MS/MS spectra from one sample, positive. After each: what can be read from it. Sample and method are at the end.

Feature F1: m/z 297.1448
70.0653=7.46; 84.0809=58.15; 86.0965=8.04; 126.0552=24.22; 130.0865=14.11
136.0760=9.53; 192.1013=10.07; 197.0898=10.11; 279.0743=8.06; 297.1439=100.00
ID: C14H21N2O5+; most likely C14H20N2O5 as [M+H]+. No structure assigned. Class: Carboxylic acids and derivatives. Estimated probability 0.90. It comes off at 1.1 min.
Peak formulas, by exact mass: 297.1439 = C14H21N2O5+ (precursor); 192.1013 = C11H14NO2+; 136.0760 = C8H10NO+; 130.0865 = C6H12NO2+; 126.0552 = C6H8NO2+; 86.0965 = C5H12N+; 84.0809 = C5H10N+; 70.0653 = C4H8N+
Possible structures for C14H20N2O5 [M+H]+ (probability): CC(=O)NC(CCCCn1cc(O)c(=O)cc1C)C(=O)O (in silico): 0.10; CC(=O)NC(CCCCn1ccc(=O)c(O)c1C)C(=O)O (in silico): 0.07; not listed: 0.83

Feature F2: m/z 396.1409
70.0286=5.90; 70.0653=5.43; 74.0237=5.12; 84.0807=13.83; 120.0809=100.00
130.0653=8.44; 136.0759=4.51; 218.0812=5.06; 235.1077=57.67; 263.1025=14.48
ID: Tentatively Asp-Phe-Asp, NC(CC(=O)O)C(=O)NC(Cc1ccccc1)C(=O)NC(CC(=O)O)C(=O)O or a related isomer (C17H21N3O8, [M+H]+). Class: Polypeptides. Estimated probability 0.70. It comes off at 2.9 min.
Peak formulas, by exact mass: 263.1025 = C13H15N2O4+; 235.1077 = C12H15N2O3+; 218.0812 = C12H12NO3+; 136.0759 = C8H10NO+; 130.0653 = C9H8N+; 120.0809 = C8H10N+; 84.0807 = C5H10N+; 74.0237 = C2H4NO2+; 70.0653 = C4H8N+; 70.0286 = C3H4NO+
Possible structures for C17H21N3O8 [M+H]+ (probability): Asp-Phe-Asp, NC(CC(=O)O)C(=O)NC(Cc1ccccc1)C(=O)NC(CC(=O)O)C(=O)O: 0.70; Phe-Asp-Asp, NC(Cc1ccccc1)C(=O)NC(CC(=O)O)C(=O)NC(CC(=O)O)C(=O)O: 0.04; not listed: 0.26

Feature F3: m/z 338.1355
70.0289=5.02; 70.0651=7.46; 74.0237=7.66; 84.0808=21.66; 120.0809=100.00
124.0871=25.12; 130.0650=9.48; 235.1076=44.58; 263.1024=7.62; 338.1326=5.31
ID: Tentatively Asp-Phe-Gly, NC(CC(=O)O)C(=O)NC(Cc1ccccc1)C(=O)NCC(=O)O or a related isomer (C15H19N3O6, [M+H]+). Estimated probability 0.51. It comes off at 3.0 min.
Peak formulas, by exact mass: 338.1326 = C15H20N3O6+ (precursor); 263.1024 = C13H15N2O4+; 235.1076 = C12H15N2O3+; 130.0650 = C9H8N+; 124.0871 = C6H10N3+; 120.0809 = C8H10N+; 84.0808 = C5H10N+; 74.0237 = C2H4NO2+; 70.0651 = C4H8N+; 70.0289 = C3H4NO+
Possible structures for C15H19N3O6 [M+H]+ (probability): Asp-Phe-Gly, NC(CC(=O)O)C(=O)NC(Cc1ccccc1)C(=O)NCC(=O)O: 0.10; not listed: 0.90

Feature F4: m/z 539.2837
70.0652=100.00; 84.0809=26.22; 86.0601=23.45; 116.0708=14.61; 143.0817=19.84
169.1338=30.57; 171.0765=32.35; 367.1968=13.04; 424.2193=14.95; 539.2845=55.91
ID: Fragments with one fitting formula: 171.0765 C7H11N2O3+, 169.1338 C9H17N2O+, 143.0817 C6H11N2O2+, 116.0708 C5H10NO2+, 86.0601 C4H8NO+, 84.0809 C5H10N+, 70.0652 C4H8N+. Commonly read as 84.0809 (lysine or pipecolate immonium), 70.0652 (proline immonium), though other structures fit. Ranked ion formulas (unconfirmed): C24H39N6O8+, score 0.17. It comes off at 3.3 min.

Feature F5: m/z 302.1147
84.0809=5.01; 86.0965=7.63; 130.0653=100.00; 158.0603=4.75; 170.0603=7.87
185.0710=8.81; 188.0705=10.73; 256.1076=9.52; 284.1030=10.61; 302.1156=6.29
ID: Ion formula probably C15H16N3O4+. This ion alone may not settle the call. Estimated probability 0.84. It comes off at 3.5 min.
Peak formulas, by exact mass: 302.1156 = C15H16N3O4+ (precursor); 284.1030 = C15H14N3O3+; 256.1076 = C14H14N3O2+; 188.0705 = C11H10NO2+; 185.0710 = C11H9N2O+; 170.0603 = C11H8NO+; 158.0603 = C10H8NO+; 130.0653 = C9H8N+; 84.0809 = C5H10N+

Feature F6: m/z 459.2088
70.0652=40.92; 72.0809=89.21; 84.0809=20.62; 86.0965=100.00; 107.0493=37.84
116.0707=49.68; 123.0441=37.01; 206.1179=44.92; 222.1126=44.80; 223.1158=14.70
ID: C19H31N4O9+; most likely C19H30N4O9 as [M+H]+. No structure assigned. Class: Polypeptides. A better scan would help confirm this. Estimated probability 0.91. It comes off at 3.6 min.
Peak formulas, by exact mass: 222.1126 = C12H16NO3+; 206.1179 = C12H16NO2+; 123.0441 = C7H7O2+; 116.0707 = C5H10NO2+; 107.0493 = C7H7O+; 86.0965 = C5H12N+; 84.0809 = C5H10N+; 72.0809 = C4H10N+; 70.0652 = C4H8N+

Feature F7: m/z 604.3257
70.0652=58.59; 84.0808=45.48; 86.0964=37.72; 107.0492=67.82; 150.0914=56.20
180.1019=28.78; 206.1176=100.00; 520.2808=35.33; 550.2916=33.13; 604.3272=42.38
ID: Ion formula probably C31H46N3O9+. Estimated probability 0.59. It comes off at 3.7 min.
Peak formulas, by exact mass: 604.3272 = C31H46N3O9+ (precursor); 550.2916 = C31H40N3O6+; 520.2808 = C30H38N3O5+; 206.1176 = C12H16NO2+; 180.1019 = C10H14NO2+; 150.0914 = C9H12NO+; 107.0492 = C7H7O+; 86.0964 = C5H12N+; 84.0808 = C5H10N+; 70.0652 = C4H8N+
Possible structures for C31H45N3O9 [M+H]+ (probability): O=C(CCc1ccc(O)cc1)NCCCN(CCCCNCC(=O)C(O)C(O)C(O)CO)C(=O)CCc1ccc(O)cc1 (in silico): 0.14; not listed: 0.86

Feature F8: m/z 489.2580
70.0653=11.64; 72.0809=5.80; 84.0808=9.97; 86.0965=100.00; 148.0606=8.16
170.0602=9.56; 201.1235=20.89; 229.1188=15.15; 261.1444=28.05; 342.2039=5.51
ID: C21H37N4O9+; most likely C21H36N4O9 as [M+H]+. No structure assigned. Class: Polypeptides. A better scan would help confirm this. Estimated probability 0.87. It comes off at 3.9 min.
Peak formulas, by exact mass: 261.1444 = C11H21N2O5+; 229.1188 = C10H17N2O4+; 201.1235 = C9H17N2O3+; 170.0602 = C11H8NO+; 148.0606 = C5H10NO4+; 86.0965 = C5H12N+; 84.0808 = C5H10N+; 72.0809 = C4H10N+; 70.0653 = C4H8N+

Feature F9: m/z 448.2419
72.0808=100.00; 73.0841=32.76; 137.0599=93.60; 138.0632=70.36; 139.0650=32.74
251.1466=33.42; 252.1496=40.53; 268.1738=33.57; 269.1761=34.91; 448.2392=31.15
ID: Fragments with one fitting formula: 72.0808 C4H10N+. It comes off at 4.5 min.

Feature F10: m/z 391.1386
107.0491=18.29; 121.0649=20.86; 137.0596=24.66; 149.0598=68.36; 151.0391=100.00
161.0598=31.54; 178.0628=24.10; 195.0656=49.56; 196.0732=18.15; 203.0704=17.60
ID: Fragments with one fitting formula: 121.0649 C8H9O+, 107.0491 C7H7O+. Ranked ion formulas (unconfirmed): C14H24N4O7P+, score 0.10. It comes off at 4.5 min.

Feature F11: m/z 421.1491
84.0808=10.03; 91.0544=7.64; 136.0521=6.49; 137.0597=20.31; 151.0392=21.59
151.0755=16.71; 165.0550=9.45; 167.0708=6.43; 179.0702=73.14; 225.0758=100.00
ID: Fragments with one fitting formula: 167.0708 C9H11O3+, 91.0544 C7H7+, 84.0808 C5H10N+. Ranked ion formulas (unconfirmed): C15H26N4O8P+, score 0.14. It comes off at 4.6 min.

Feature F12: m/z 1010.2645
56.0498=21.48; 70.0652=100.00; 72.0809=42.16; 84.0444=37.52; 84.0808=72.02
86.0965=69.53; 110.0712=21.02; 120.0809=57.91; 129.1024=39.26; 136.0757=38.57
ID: Fragments with one fitting formula: 136.0757 C8H10NO+, 129.1024 C6H13N2O+, 120.0809 C8H10N+, 110.0712 C5H8N3+, 86.0965 C5H12N+, 84.0808 C5H10N+, 84.0444 C4H6NO+, 72.0809 C4H10N+, 70.0652 C4H8N+, 56.0498 C3H6N+. Commonly read as 136.0757 (tyrosine immonium), 120.0809 (phenylalanine immonium), 110.0712 (histidine immonium), though other structures fit. It comes off at 5.1 min.

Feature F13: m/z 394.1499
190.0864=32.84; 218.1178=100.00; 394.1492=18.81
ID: C19H24NO8+; most likely C19H23NO8 as [M+H]+. No structure assigned. Estimated probability 0.87. It comes off at 5.1 min.
Peak formulas, by exact mass: 394.1492 = C19H24NO8+ (precursor); 218.1178 = C13H16NO2+; 190.0864 = C11H12NO2+

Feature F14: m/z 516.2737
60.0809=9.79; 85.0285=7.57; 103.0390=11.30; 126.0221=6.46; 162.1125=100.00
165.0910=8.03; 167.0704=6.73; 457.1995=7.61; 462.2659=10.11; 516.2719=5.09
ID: Fragments with one fitting formula: 162.1125 C7H16NO3+, 103.0390 C4H7O3+, 85.0285 C4H5O2+, 60.0809 C3H10N+. It comes off at 5.4 min.

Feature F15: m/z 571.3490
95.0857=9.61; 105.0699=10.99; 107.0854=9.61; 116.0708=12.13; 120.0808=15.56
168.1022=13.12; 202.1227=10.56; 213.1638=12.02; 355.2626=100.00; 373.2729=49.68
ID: Fragments with one fitting formula: 120.0808 C8H10N+, 116.0708 C5H10NO2+, 107.0854 C8H11+, 105.0699 C8H9+, 95.0857 C7H11+. Commonly read as 120.0808 (phenylalanine immonium), though other structures fit. It comes off at 5.6 min.

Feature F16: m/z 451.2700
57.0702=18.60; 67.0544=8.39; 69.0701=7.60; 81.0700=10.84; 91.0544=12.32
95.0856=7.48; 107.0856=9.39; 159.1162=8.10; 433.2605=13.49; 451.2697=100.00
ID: Ion formula probably C25H39O7+. Estimated probability 0.87. It comes off at 5.7 min.
Peak formulas, by exact mass: 451.2697 = C25H39O7+ (precursor); 433.2605 = C25H37O6+; 159.1162 = C12H15+; 107.0856 = C8H11+; 95.0856 = C7H11+; 91.0544 = C7H7+; 81.0700 = C6H9+; 69.0701 = C5H9+; 67.0544 = C5H7+; 57.0702 = C4H9+

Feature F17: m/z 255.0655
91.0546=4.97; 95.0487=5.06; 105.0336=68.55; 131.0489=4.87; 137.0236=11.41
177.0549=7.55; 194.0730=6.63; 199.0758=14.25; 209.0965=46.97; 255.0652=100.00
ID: Tentatively Hispidol, O=C1C(=Cc2ccc(O)cc2)Oc2cc(O)ccc21 or a related isomer (C15H10O4, [M+H]+). Estimated probability 0.53. It comes off at 5.7 min.
Peak formulas, by exact mass: 255.0652 = C15H11O4+ (precursor); 199.0758 = C13H11O2+; 137.0236 = C7H5O3+; 131.0489 = C9H7O+; 105.0336 = C7H5O+; 91.0546 = C7H7+
Possible structures for C15H10O4 [M+H]+ (probability): Hispidol, O=C1C(=Cc2ccc(O)cc2)Oc2cc(O)ccc21: 0.17; Daidzein, O=c1c(-c2ccc(O)cc2)coc2cc(O)ccc12: 0.05; not listed: 0.78

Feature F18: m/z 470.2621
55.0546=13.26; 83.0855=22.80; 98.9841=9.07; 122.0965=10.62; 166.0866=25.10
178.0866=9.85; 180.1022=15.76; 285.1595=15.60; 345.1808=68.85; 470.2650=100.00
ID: Fragments with one fitting formula: 122.0965 C8H12N+, 83.0855 C6H11+, 55.0546 C4H7+. It comes off at 6.0 min.

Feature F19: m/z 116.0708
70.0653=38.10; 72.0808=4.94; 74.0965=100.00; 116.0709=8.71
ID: Composition C5H10NO2+; not identified further. It comes off at 6.2 min.

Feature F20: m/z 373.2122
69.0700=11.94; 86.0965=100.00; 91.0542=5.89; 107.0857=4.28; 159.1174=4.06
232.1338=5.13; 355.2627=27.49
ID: Fragments with one fitting formula: 91.0542 C7H7+, 86.0965 C5H12N+, 69.0700 C5H9+. Commonly read as 86.0965 (leucine or isoleucine immonium), though other structures fit. Ranked ion formulas (unconfirmed): C21H29N2O4+, score 0.23. It comes off at 6.2 min.

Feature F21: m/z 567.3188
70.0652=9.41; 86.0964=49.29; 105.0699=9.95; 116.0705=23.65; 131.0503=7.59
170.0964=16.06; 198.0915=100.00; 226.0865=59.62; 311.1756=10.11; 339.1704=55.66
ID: Fragments with one fitting formula: 170.0964 C12H12N+, 116.0705 C5H10NO2+, 105.0699 C8H9+, 86.0964 C5H12N+, 70.0652 C4H8N+. Commonly read as 86.0964 (leucine or isoleucine immonium), though other structures fit. It comes off at 6.3 min.

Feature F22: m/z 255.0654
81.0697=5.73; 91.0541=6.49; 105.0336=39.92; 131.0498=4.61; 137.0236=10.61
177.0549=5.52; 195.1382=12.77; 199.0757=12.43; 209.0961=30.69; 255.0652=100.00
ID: Tentatively Hispidol, O=C1C(=Cc2ccc(O)cc2)Oc2cc(O)ccc21 or a related isomer (C15H10O4, [M+H]+). Estimated probability 0.52. It comes off at 6.3 min.
Peak formulas, by exact mass: 255.0652 = C15H11O4+ (precursor); 199.0757 = C13H11O2+; 137.0236 = C7H5O3+; 131.0498 = C9H7O+; 105.0336 = C7H5O+; 91.0541 = C7H7+
Possible structures for C15H10O4 [M+H]+ (probability): Hispidol, O=C1C(=Cc2ccc(O)cc2)Oc2cc(O)ccc21: 0.17; Daidzein, O=c1c(-c2ccc(O)cc2)coc2cc(O)ccc12: 0.05; not listed: 0.78

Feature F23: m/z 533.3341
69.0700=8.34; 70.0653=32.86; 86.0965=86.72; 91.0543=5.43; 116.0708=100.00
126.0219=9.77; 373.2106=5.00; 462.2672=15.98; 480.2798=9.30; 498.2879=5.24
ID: Fragments with one fitting formula: 116.0708 C5H10NO2+, 91.0543 C7H7+, 86.0965 C5H12N+, 70.0653 C4H8N+, 69.0700 C5H9+. Commonly read as 86.0965 (leucine or isoleucine immonium), 70.0653 (proline immonium), though other structures fit. Ranked ion formulas (unconfirmed): C28H45N4O6+, score 0.08. It comes off at 6.4 min.

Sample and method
Organism: Mus musculus
MS platform: Q Exactive
Sample: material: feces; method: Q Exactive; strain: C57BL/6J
Data set: Hyperglycemic Gut Antibiotic Resilience
Accession: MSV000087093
